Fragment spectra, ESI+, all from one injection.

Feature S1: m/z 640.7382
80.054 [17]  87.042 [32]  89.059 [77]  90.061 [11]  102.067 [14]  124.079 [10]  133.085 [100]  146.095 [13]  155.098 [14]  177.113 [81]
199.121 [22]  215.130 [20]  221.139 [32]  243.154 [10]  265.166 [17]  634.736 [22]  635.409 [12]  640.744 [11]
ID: Fragments with one fitting formula: 89.059 C4H9O2+. Commonly read as 89.059 (polyethylene glycol unit), though other structures fit. Retention time: 4.1 min.

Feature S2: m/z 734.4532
87.042 [5]  89.058 [11]  133.086 [12](C6H13O3+)  177.112 [11]  215.128 [100](C11H19O4+)  216.135 [5]  239.166 [5]  259.155 [20](C13H23O5+)  303.174 [7](C22H23O+)  347.205 [5](C17H31O7+)
699.419 [6]  734.454 [95](C33H68NO16+ (precursor))
ID: Ion C33H68NO16+, likely [M+NH4]+ of C33H64O16; structure open. Confidence 0.83. Retention time: 4.1 min.

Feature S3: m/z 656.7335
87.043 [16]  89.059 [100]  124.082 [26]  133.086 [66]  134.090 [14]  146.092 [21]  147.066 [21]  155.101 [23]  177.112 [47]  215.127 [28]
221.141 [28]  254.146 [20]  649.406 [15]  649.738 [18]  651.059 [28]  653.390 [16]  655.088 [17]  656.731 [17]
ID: Fragments with one fitting formula: 146.092 C5H12N3O2+, 89.059 C4H9O2+, 87.043 C4H7O2+. Commonly read as 89.059 (polyethylene glycol unit), though other structures fit. Retention time: 4.1 min.

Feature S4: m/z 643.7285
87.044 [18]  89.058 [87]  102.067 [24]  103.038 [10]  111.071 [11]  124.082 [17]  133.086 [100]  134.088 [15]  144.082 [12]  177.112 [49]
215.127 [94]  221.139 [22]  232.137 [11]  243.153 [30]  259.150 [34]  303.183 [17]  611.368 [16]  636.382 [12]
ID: Fragments with one fitting formula: 133.086 C6H13O3+, 103.038 C4H7O3+, 87.044 C4H7O2+. Commonly read as 133.086 (polyethylene glycol unit), though other structures fit. Retention time: 4.1 min.

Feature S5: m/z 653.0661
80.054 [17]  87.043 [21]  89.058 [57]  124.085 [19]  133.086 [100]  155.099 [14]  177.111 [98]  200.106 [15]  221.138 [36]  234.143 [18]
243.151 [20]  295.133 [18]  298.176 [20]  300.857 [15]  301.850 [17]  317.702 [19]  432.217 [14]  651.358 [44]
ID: Fragments with one fitting formula: 133.086 C6H13O3+, 87.043 C4H7O2+. Commonly read as 133.086 (polyethylene glycol unit), though other structures fit. Retention time: 4.1 min.

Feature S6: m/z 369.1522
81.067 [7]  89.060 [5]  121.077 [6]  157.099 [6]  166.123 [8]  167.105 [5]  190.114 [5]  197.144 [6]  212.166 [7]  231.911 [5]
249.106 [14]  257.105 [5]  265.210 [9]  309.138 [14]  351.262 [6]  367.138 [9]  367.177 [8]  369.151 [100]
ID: Tentative composition C16H26NaO8+. A better scan would help confirm this. Retention time: 4.1 min.

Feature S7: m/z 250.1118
93.054 [8]  124.000 [6]  134.048 [10]  143.082 [6]  147.082 [13]  151.985 [5]  152.054 [6]  167.035 [7]  173.131 [5]  182.050 [77](C6H8N5S+ (C5H8 lost))
183.046 [6]  194.052 [21]  198.078 [6]  203.093 [5]  207.054 [5]  215.102 [6]  241.034 [7]  250.113 [100](C11H16N5S+ (precursor))
ID: Tentative composition C11H16N5S+. Confidence 0.53. Retention time: 4.1 min.
Possible structures for C11H15N5S [M+H]+ (probability): N-(3-methylbut-2-enyl)-2-methylsulfanyl-7H-purin-6-amine, CSc1nc(NCC=C(C)C)c2[nH]cnc2n1 35% | none of these 65%

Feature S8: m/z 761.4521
89.058 [18]  131.083 [6]  133.084 [20]  157.101 [10](C12H13+)  168.106 [8]  177.112 [18]  192.150 [7]  197.117 [11](C11H17O3+)  215.100 [16]  215.127 [100](C11H19O4+)
259.153 [19](C13H23O5+)  303.177 [24]  305.182 [8]  359.202 [6](C25H27O2+)  679.337 [6]  722.585 [7]  743.448 [35]  744.458 [8]
ID: Ion C35H69O17+, likely [M+H]+ of C35H68O17; structure open. A better scan would help confirm this. Confidence 0.86. Retention time: 4.1 min.
Possible structures for C35H68O17 [M+H]+ (probability): O=C(O)CCCCCCCC(=O)OCCOCCOCCOCCOCCOCCOCCOCCOCCOCCOCCOCCOCCO (in silico) 15% | none of these 85%

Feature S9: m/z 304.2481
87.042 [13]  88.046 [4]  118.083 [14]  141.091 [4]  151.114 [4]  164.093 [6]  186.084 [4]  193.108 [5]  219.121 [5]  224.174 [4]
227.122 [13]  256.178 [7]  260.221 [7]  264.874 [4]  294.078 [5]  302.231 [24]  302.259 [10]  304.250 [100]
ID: Not annotated. Retention time: 4.1 min.

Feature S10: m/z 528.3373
87.043 [23](C4H7O2+)  89.059 [32](C4H9O2+)  102.067 [35]  115.072 [13]  133.085 [67](C6H13O3+)  146.097 [14]  166.092 [13]  177.113 [59]  188.104 [16]  190.122 [15](C12H16NO+)
199.125 [22]  210.114 [13]  221.139 [25](C10H21O5+)  229.143 [100](C12H21O4+)  243.150 [19]  493.300 [47](C24H45O10+ (H2O + NH3 lost))  511.309 [20](C24H47O11+ (NH3 lost))  528.338 [49](C24H50NO11+ (precursor))
ID: Ion C24H50NO11+, likely [M+NH4]+ of C24H46O11; structure open. Confidence 0.83. Retention time: 4.1 min.

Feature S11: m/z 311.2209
83.086 [12](C6H11+)  133.104 [15]  143.107 [100](C8H15O2+)  156.055 [10]  178.093 [11]  185.137 [11]  188.141 [12]  196.085 [13]  200.169 [14]  203.032 [10]
225.857 [9]  235.048 [9]  273.147 [11]  275.194 [10]  293.213 [40]  294.211 [9]  309.132 [9]  311.225 [12](C18H31O4+ (precursor))
ID: Tentative composition C18H31O4+. Confidence 0.62. Retention time: 4.2 min.

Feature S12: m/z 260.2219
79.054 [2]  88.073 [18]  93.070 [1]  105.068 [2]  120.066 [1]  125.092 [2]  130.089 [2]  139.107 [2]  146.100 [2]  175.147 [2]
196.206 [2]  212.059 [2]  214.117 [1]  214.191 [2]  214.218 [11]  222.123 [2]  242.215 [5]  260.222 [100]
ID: Ion C14H30NO3+, likely [M+H]+ of C14H29NO3; structure open. Retention time: 4.2 min.

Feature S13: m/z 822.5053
133.087 [16]  177.113 [5]  215.127 [100](C11H19O4+)  241.140 [5]  259.153 [14](C13H23O5+)  274.090 [4](C11H16NO7+)  303.183 [11](C18H25NO3+•)  347.197 [7]  504.205 [5]  523.313 [5]
574.721 [5]  739.482 [4]  805.481 [5](C37H73O18+ (NH3 lost))  806.507 [4]  822.507 [88](C37H76NO18+ (precursor))
ID: Ion C37H76NO18+, likely [M+NH4]+ of C37H72O18; structure open. A better scan would help confirm this. Confidence 0.86. Retention time: 4.2 min.
Possible structures for C37H72O18 [M+NH4]+ (probability): O=C(O)CCCCCCCC(=O)OCCOCCOCCOCCOCCOCCOCCOCCOCCOCCOCCOCCOCCOCCO (in silico) 16% | none of these 84%

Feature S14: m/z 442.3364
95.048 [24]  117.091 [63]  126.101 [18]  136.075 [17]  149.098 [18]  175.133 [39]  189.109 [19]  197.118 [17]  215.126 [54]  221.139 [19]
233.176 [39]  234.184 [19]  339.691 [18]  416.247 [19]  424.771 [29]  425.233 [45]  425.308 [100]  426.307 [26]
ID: Tentative composition C21H48NO8+. Retention time: 4.2 min.

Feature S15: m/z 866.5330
89.059 [9](C4H9O2+)  133.086 [17](C6H13O3+)  151.116 [7]  215.129 [65](C14H17NO+•)  216.130 [10]  259.148 [23](C20H19+)  260.152 [8]  280.046 [10](C12H10NO7+)  303.180 [14](C15H27O6+)  303.216 [7](C16H31O5+)
347.204 [12](C17H31O7+)  427.254 [8](C19H39O10+)  439.094 [9]  462.534 [7]  545.740 [7]  758.753 [7]  767.495 [9]  866.530 [100](C39H80NO19+ (precursor))
ID: The ion is C39H80NO19+. A better scan would help confirm this. Confidence 0.94. Retention time: 4.2 min.

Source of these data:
Sample origin: Homo sapiens
MS platform: maXis
Study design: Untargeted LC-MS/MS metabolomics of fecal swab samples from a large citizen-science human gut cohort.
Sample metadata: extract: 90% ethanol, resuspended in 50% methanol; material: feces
Dataset: AmericanGut3K dataset
